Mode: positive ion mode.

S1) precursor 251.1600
strong (>30%): 251.162 151.072
medium (5-30%): 233.152 233.117 191.142 187.148 123.080 111.044
weak (<5%): 205.122 147.117
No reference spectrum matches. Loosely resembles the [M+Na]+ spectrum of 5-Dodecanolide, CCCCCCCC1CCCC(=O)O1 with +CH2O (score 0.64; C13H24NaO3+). Formula: undetermined. tR 5.2 min.

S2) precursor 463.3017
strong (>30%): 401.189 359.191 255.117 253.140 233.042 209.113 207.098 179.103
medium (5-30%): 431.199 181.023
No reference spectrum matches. Formula: undetermined. tR 5.2 min.

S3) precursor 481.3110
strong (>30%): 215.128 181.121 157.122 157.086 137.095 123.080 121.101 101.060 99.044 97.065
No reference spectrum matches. Formula: undetermined. Small ions: 157.122 C9H17O2+, 157.086 C8H13O3+, 121.101 C9H13+, 101.060 C5H9O2+, 97.065 C6H9O+. tR 5.3 min.

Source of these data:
Sample origin: Homo sapiens
Mass spectrometer: LTQ Orbitrap Velos
Treatment: icMERS-CoV infection
Material: primary human airway epithelial cells
Time: 24 h
Method: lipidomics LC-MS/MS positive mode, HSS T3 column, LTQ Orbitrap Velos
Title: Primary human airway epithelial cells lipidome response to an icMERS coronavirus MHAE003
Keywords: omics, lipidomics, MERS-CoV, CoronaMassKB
